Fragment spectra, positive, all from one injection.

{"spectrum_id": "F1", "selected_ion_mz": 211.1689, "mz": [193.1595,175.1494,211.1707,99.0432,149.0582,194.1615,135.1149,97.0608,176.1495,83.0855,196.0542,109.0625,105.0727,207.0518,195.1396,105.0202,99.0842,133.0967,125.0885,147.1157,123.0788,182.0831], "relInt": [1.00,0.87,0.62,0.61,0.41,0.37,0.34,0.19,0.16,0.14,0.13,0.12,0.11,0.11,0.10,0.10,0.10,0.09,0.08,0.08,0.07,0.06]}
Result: C13H23O2+; most likely C13H22O2 as [M+H]+. No structure assigned. Estimated probability 0.84. RT = 233 s.
Annotated peaks: 83.0855: C6H11+; 99.0432: C5H7O2+; 147.1157: C11H15+ (loss of C2H8O2); 175.1494: C13H19+ (loss of 2 H2O); 193.1595: C13H21O+ (loss of H2O); 211.1707: precursor
Chance of each structure for C13H22O2 [M+H]+: 2,5,5,8a-tetramethyl-2,3,4,8-tetrahydrochromen-4a-ol, CC1CCC2(O)C(C)(C)C=CCC2(C)O1, p=0.10; 2,6,6,10-tetramethyl-1-oxaspiro[4.5]dec-9-en-7-ol, CC1=CCC(O)C(C)(C)C12CCC(C)O2, p=0.06; 5-ethyl-3-heptylideneoxolan-2-one, CCCCCCC=C1CC(CC)OC1=O, p=0.04; other, p=0.80

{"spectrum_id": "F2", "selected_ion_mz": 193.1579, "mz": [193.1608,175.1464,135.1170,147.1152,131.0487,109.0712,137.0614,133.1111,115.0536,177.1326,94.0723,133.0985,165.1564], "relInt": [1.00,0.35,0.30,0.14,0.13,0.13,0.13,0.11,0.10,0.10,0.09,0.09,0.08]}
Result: Mass differences fit C2H6O to 147.1152. By mass alone: 135.1170 C10H15+. Formula: undetermined. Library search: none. RT = 233 s

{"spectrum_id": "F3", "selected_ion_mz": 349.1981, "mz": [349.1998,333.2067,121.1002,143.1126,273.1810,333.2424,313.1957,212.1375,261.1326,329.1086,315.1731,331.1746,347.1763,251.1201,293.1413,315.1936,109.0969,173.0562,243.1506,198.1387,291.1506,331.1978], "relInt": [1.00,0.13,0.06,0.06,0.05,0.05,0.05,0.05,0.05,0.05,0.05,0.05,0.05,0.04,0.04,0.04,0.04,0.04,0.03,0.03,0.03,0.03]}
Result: Best ion formula, uncertain: C20H29O5+. This scan alone may not settle the call. RT = 246 s

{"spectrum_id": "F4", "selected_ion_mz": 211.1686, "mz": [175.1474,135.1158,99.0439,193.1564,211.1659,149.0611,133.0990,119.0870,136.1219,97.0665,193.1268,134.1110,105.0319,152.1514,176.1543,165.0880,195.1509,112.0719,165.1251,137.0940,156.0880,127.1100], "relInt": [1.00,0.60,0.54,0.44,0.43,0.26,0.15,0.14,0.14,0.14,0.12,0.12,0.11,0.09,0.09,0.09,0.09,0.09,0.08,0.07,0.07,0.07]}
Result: C13H23O2+; most likely C13H22O2 as [M+H]+. No structure assigned. This scan alone may not settle the call. Estimated probability 0.85. RT = 235 s.
Annotated peaks: 99.0439: C5H7O2+; 135.1158: C10H15+ (loss of C3H8O2); 175.1474: C13H19+ (loss of 2 H2O)

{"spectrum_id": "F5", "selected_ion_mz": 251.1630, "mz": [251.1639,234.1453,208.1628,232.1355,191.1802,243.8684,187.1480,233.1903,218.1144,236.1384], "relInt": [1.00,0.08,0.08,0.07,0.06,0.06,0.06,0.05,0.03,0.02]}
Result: Best ion formula, uncertain: C15H23O3+. This scan alone may not settle the call. RT = 232 s

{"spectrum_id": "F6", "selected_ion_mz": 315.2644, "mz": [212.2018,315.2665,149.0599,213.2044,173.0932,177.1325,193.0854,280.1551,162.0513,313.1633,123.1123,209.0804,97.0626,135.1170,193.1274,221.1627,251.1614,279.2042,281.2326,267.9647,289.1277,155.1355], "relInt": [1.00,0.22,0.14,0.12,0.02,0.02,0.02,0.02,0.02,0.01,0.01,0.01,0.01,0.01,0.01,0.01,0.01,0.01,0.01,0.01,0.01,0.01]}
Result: Tentatively carboxymethyl-[3-(decanoylamino)propyl]-dimethylazanium, CCCCCCCCCC(=O)NCCC[N+](C)(C)CC(=O)O (C17H34N2O3, [M+H]+). This scan alone may not settle the call. Estimated probability 0.68. RT = 241 s.
Annotated peaks: 149.0599: C9H9O2+; 212.2018: C13H26NO+; 315.2665: precursor
Chance of each structure for C17H35N2O3 [M+H]+: carboxymethyl-[3-(decanoylamino)propyl]-dimethylazanium, CCCCCCCCCC(=O)NCCC[N+](C)(C)CC(=O)O, p=0.68; other, p=0.32

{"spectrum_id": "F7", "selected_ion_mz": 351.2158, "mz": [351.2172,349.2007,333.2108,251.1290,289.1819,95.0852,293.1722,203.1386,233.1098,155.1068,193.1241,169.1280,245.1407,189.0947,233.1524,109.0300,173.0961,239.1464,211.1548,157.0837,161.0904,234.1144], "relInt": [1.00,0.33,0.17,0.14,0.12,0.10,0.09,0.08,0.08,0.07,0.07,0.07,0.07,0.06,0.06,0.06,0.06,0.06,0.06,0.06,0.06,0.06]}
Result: The ion is C20H31O5+. RT = 236 s

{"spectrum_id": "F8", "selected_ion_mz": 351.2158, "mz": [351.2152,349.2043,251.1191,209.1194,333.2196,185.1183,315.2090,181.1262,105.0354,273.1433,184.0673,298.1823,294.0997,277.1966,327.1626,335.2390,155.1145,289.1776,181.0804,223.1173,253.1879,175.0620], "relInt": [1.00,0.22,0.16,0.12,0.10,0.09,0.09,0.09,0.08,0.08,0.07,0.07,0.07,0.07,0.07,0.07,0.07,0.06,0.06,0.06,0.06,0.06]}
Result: Best ion formula, uncertain: C20H31O5+. RT = 237 s

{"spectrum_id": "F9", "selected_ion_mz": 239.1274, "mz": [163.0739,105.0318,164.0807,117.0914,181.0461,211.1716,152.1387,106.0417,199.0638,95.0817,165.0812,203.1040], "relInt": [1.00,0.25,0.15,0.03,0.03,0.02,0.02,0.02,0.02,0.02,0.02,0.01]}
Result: The ion is C13H19O4+. This scan alone may not settle the call. RT = 242 s

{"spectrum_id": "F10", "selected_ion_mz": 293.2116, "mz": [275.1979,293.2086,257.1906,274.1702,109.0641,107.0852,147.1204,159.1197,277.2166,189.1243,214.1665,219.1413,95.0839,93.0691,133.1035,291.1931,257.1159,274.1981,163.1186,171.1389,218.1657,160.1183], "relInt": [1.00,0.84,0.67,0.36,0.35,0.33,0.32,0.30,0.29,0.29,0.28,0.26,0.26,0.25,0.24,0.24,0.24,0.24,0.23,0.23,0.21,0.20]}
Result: C18H29O3+; most likely C18H28O3 as [M+H]+. No structure assigned. RT = 239 s

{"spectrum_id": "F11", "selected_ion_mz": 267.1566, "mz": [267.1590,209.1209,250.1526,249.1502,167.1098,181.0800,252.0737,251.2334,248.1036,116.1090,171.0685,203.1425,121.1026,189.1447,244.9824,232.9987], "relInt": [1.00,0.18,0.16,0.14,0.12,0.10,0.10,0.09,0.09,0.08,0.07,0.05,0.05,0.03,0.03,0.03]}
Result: The ion is C15H23O4+. This scan alone may not settle the call. RT = 231 s

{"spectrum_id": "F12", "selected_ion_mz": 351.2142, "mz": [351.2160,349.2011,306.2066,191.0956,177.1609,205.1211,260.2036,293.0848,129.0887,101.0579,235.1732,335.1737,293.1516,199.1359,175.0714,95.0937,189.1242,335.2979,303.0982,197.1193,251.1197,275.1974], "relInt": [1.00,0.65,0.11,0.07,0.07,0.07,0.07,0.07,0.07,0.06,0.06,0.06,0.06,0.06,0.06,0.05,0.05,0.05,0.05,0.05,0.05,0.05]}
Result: Best ion formula, uncertain: C20H31O5+. This scan alone may not settle the call. RT = 240 s

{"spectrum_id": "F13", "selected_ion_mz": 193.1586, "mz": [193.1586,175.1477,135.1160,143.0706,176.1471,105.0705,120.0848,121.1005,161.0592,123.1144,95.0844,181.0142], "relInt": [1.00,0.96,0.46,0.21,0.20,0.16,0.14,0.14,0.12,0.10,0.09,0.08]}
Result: C13H21O+; most likely C13H20O as [M+H]+. No structure assigned. Estimated probability 0.81. RT = 235 s.
Annotated peaks: 95.0844: C7H11+ (loss of C6H10O); 105.0705: C8H9+ (loss of C5H12O); 121.1005: C9H13+ (loss of C4H8O); 135.1160: C10H15+ (loss of C3H6O); 175.1477: C13H19+ (loss of H2O); 193.1586: precursor
Chance of each structure for C13H20O [M+H]+: Ionone, CC(=O)C=CC1C(C)=CCCC1(C)C, p=0.29; pseudoionone, CC(=O)C=CC=C(C)CCC=C(C)C, p=0.06; 4-(4,6,6-trimethylcyclohex-3-en-1-yl)but-3-en-2-one, CC(=O)C=CC1CC=C(C)CC1(C)C, p=0.04; other, p=0.61

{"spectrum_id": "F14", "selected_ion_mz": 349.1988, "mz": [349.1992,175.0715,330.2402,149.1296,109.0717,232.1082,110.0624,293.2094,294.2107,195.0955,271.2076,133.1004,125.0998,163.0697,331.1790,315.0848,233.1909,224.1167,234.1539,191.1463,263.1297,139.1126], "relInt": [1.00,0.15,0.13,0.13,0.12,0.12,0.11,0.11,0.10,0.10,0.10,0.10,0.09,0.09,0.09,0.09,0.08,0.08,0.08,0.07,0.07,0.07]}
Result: Best ion formula, uncertain: C20H29O5+. This scan alone may not settle the call. RT = 242 s

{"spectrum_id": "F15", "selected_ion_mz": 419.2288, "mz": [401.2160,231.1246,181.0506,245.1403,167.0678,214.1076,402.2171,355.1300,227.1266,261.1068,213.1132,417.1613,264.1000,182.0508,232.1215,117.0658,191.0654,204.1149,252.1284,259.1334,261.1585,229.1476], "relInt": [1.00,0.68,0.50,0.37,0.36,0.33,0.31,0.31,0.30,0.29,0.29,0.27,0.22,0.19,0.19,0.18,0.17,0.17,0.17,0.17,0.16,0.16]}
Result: Best ion formula, uncertain: C20H35O9+. This scan alone may not settle the call. Some main peaks are unassigned, so the spectrum may be mixed. RT = 246 s

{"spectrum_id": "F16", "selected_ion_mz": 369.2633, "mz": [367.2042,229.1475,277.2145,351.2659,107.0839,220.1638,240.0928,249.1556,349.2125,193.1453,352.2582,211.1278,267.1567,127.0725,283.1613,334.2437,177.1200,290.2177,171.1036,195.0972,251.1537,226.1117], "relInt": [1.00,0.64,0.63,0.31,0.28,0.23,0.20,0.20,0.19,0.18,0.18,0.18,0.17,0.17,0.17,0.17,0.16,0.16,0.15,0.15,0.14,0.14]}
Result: Best ion formula, uncertain: C21H37O5+. This scan alone may not settle the call. Some main peaks are unassigned, so the spectrum may be mixed. RT = 241 s

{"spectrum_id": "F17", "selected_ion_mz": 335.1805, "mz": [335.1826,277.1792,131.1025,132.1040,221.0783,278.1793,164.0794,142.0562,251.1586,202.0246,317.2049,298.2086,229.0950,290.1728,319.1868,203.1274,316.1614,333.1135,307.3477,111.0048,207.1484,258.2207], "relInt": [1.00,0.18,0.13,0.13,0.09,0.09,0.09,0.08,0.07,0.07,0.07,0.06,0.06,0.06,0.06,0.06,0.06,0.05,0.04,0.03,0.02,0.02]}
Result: Best ion formula, uncertain: C17H28NaO5+. This scan alone may not settle the call. RT = 234 s

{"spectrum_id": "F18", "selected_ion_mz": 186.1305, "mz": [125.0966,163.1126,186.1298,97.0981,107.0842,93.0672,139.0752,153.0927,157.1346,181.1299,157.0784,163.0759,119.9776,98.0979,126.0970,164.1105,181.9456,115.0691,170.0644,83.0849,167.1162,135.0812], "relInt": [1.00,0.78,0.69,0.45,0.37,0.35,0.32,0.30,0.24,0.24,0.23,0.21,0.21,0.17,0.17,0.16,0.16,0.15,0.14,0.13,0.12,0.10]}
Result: By mass alone: 83.0849 C6H11+. Formula: undetermined. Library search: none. RT = 234 s

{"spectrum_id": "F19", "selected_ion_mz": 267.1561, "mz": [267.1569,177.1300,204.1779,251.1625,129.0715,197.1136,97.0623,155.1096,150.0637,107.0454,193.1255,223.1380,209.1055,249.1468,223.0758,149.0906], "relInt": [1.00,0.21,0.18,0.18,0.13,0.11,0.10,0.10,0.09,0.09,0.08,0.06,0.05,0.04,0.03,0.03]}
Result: Best ion formula, uncertain: C15H23O4+. This scan alone may not settle the call. RT = 235 s

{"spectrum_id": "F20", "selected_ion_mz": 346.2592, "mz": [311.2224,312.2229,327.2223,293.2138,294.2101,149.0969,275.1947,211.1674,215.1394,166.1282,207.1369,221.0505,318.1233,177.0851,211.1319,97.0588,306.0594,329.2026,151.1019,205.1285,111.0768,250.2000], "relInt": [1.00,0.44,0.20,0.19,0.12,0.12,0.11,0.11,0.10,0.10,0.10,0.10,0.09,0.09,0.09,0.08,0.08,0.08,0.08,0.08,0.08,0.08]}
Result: Best ion formula, uncertain: C18H36NO5+. Estimated probability 0.60. RT = 232 s.
Annotated peaks: 149.0969: C10H13O+; 211.1674: C13H23O2+; 250.2000: C12H28NO4+ (loss of C6H8O); 311.2224: C18H31O4+ (loss of H2O + NH3)

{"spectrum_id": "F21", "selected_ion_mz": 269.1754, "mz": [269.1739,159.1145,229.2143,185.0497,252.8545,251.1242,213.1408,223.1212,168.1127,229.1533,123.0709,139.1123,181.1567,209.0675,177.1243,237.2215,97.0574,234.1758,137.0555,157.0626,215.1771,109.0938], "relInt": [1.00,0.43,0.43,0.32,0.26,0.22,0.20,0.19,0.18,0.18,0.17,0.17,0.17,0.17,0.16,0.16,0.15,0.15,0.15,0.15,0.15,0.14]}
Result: The ion is C15H25O4+. This scan alone may not settle the call. Some main peaks are unassigned, so the spectrum may be mixed. RT = 240 s

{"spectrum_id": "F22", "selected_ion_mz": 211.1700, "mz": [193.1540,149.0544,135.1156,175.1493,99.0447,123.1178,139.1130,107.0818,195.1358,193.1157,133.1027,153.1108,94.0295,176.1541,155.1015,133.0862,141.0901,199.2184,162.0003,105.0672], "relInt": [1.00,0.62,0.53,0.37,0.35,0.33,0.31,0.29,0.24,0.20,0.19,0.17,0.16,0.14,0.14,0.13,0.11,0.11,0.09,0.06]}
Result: The ion is C13H23O2+. This scan alone may not settle the call. Some main peaks are unassigned, so the spectrum may be mixed. RT = 237 s

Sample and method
Species: Homo sapiens
MS platform: maXis
Preparation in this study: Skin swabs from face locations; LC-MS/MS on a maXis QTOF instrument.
Material: facial skin swab
Treatment: Colgate facial cleanser
Time: day 1, 4 hours after first use
Title: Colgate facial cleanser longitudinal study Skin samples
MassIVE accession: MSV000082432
